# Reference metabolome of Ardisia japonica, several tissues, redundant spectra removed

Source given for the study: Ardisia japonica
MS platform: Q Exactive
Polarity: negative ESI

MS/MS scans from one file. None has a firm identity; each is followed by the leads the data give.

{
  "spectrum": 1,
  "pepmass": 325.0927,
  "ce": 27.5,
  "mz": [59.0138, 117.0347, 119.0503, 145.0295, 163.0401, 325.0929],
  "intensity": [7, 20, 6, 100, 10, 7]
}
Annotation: [M-H]- of C15H18O8; a weak lead is O=C(C=Cc1ccc(O)cc1)OC1C(O)OC(CO)C(O)C1O or something close to it. Likely class: Cinnamic acids and derivatives. Estimated probability 0.52.
Peaks:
325.0929 precursor
163.0401 C9H7O3-
145.0295 C9H5O2-
119.0503 C8H7O-
117.0347 C8H5O-
59.0138 C2H3O2-
Candidates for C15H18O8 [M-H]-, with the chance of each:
O=C(C=Cc1ccc(O)cc1)OC1C(O)OC(CO)C(O)C1O: 0.22
O=C(C=Cc1ccc(O)cc1)OC1C(CO)OC(O)C(O)C1O: 0.03
something else: 0.75

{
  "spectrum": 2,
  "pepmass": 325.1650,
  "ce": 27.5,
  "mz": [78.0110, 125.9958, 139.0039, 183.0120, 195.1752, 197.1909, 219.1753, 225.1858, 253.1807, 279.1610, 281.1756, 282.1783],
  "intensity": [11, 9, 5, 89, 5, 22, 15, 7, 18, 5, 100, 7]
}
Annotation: Ion C17H25O6-, likely [M-H]- of C17H26O6; structure open. Estimated probability 0.87.
Peaks:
281.1756 C16H25O4-
279.1610 C16H23O4-
253.1807 C15H25O3-
225.1858 C14H25O2-
219.1753 C15H23O-
195.1752 C13H23O-

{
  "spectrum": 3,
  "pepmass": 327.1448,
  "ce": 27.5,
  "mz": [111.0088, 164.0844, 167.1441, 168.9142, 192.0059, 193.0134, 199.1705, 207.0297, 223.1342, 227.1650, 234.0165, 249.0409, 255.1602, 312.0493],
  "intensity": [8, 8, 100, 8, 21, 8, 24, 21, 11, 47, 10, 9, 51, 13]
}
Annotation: Ion formula probably C16H23O7-. Estimated probability 0.81.
Peaks:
255.1602 C14H23O4-
227.1650 C13H23O3-
223.1342 C13H19O3-
167.1441 C11H19O-
111.0088 C5H3O3-

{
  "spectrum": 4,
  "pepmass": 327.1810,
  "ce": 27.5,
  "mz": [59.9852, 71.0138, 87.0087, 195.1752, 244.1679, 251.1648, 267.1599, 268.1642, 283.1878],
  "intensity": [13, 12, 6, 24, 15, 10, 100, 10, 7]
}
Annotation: Ion formula probably C17H27O6-. Estimated probability 0.87.
Peaks:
267.1599 C15H23O4-
251.1648 C15H23O3-
195.1752 C13H23O-
87.0087 C3H3O3-
71.0138 C3H3O2-

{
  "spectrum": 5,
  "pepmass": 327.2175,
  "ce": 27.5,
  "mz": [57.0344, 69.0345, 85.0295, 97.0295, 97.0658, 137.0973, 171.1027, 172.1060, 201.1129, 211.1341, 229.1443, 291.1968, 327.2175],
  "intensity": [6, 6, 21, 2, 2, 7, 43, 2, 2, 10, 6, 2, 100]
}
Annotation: Tentatively the lipid FA 18:2;O3 (C18H32O5, [M-H]-). Estimated probability 0.69.
Peaks:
327.2175 precursor
291.1968 C18H27O3-
229.1443 C12H21O4-
211.1341 C12H19O3-
201.1129 C10H17O4-
171.1027 C9H15O3-
137.0973 C9H13O-
97.0658 C6H9O-
97.0295 C5H5O2-
85.0295 C4H5O2-
69.0345 C4H5O-
57.0344 C3H5O-

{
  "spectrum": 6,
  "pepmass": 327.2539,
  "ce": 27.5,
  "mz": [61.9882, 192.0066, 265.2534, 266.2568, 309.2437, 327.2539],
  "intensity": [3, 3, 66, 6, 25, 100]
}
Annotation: Neutral losses: H2O to 309.2437. Ranked ion formulas (unconfirmed): C19H35O4- 0.95. Top candidate: [M-H]- of C19H36O4. Under C19H35O4-: fragment formulas: 309.2437 C19H33O3-, 265.2534 C18H33O-.

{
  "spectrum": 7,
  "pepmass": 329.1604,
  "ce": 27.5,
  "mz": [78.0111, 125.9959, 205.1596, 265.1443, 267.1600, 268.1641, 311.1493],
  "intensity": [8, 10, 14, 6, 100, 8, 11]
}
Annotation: [M-H]- of C16H26O7; a weak lead is 4-decyl-3-hydroxy-5-oxooxolane-2,3-dicarboxylic acid, CCCCCCCCCCC1C(=O)OC(C(=O)O)C1(O)C(=O)O or something close to it. Estimated probability 0.64.
Peaks:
311.1493 C16H23O6-
267.1600 C15H23O4-
265.1443 C15H21O4-
205.1596 C14H21O-
Candidates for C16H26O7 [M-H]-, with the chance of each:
4-decyl-3-hydroxy-5-oxooxolane-2,3-dicarboxylic acid, CCCCCCCCCCC1C(=O)OC(C(=O)O)C1(O)C(=O)O: 0.50
CCCCCCCCCC(=O)C(O)C(O)C1OC(=O)C(O)=C1O: 0.05
something else: 0.45

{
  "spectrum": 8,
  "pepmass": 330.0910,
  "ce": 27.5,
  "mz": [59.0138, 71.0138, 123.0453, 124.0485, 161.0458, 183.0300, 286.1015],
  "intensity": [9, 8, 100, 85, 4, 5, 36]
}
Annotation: Neutral losses: CO2 to 286.1015. Small ions: 123.0453 C7H7O2-, 71.0138 C3H3O2-, 59.0138 C2H3O2-.

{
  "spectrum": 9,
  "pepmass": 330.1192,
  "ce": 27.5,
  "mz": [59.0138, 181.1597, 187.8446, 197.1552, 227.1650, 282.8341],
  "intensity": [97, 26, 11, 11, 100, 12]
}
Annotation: Ion formula probably C14H20NO8-. Some main peaks are unassigned, so the spectrum may be mixed.

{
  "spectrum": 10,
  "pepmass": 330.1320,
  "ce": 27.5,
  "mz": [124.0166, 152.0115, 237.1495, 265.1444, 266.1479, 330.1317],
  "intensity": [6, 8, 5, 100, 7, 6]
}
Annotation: Ranked ion formulas (unconfirmed): C11H25NO8P- 0.43.

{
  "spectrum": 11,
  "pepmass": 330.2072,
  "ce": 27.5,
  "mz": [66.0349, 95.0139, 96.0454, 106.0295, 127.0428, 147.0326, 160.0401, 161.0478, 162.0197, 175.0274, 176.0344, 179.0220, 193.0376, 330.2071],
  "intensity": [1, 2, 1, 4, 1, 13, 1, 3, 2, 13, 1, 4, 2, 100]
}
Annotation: Ranked ion formulas (unconfirmed): C20H28NO3- 0.89. Top candidate: [M-H]- of C20H29NO3. Under C20H28NO3-: assigned ions: 176.0344 C9H6NO3-, 160.0401 C9H6NO2-, 106.0295 C6H4NO-, 96.0454 C5H6NO-, 95.0139 C5H3O2-, 66.0349 C4H4N-.

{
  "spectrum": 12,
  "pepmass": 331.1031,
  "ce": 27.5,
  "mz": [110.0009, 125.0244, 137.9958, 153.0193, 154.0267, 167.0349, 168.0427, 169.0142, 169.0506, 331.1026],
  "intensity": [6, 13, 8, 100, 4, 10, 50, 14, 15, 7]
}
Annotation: [M-H]- of C14H20O9; a weak lead is Koaburaside, COc1cc(OC2OC(CO)C(O)C(O)C2O)cc(OC)c1O or something close to it. Likely class: Organooxygen compounds. Estimated probability 0.52.
Peaks:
331.1026 precursor
169.0506 C8H9O4-
169.0142 C7H5O5-
168.0427 C8H8O4-•
167.0349 C8H7O4-
153.0193 C7H5O4-
125.0244 C6H5O3-
Candidates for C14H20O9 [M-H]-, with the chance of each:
Koaburaside, COc1cc(OC2OC(CO)C(O)C(O)C2O)cc(OC)c1O: 0.41
Leonuriside A, COc1cc(O)cc(OC)c1OC1OC(CO)C(O)C(O)C1O: 0.07
something else: 0.52

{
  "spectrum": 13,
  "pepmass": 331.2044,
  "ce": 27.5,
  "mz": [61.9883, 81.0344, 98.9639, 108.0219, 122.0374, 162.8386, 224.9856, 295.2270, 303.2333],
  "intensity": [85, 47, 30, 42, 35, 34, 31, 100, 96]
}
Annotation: Ion formula probably C18H32ClO3-.

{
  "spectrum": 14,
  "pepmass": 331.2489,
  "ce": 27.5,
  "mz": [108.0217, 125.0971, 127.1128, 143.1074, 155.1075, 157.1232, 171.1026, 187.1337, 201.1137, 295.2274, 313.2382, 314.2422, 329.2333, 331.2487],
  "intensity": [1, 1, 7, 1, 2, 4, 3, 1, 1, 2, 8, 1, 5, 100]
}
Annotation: Ion C18H35O5-, likely [M-H]- of C18H36O5; structure open. Likely class: Fatty Acyls. Estimated probability 1.00.
Peaks:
331.2487 precursor
313.2382 C18H33O4-
295.2274 C18H31O3-
201.1137 C10H17O4-
187.1337 C10H19O3-
171.1026 C9H15O3-
157.1232 C9H17O2-
155.1075 C9H15O2-
143.1074 C8H15O2-
127.1128 C8H15O-
125.0971 C8H13O-
Candidates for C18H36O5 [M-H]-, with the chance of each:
Isophloionolic acid, O=C(O)CCCCCCCC(O)C(O)CCCCCCCCO: 0.30
9,10,11-trihydroxyoctadecanoic acid, CCCCCCCC(O)C(O)C(O)CCCCCCCC(=O)O: 0.19
9,10,13-trihydroxystearic acid, CCCCCC(O)CCC(O)C(O)CCCCCCCC(=O)O: 0.03
something else: 0.48

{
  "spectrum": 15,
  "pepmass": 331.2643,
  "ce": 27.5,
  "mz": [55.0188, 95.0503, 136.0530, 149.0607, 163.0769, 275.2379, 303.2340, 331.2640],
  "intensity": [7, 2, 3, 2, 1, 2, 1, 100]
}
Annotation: [M-H]- of C22H36O2; a weak lead is 2-Methyl-5-(8-pentadecenyl)-1,3-benzenediol, CCCCCCC=CCCCCCCCc1cc(O)c(C)c(O)c1 or something close to it. Likely class: Phenols. Estimated probability 0.57.
Peaks:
331.2640 precursor
303.2340 C20H31O2-
275.2379 C19H31O-
163.0769 C10H11O2-
149.0607 C9H9O2-
136.0530 C8H8O2-•
95.0503 C6H7O-
55.0188 C3H3O-
Candidates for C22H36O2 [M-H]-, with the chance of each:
2-Methyl-5-(8-pentadecenyl)-1,3-benzenediol, CCCCCCC=CCCCCCCCc1cc(O)c(C)c(O)c1: 0.57
something else: 0.43
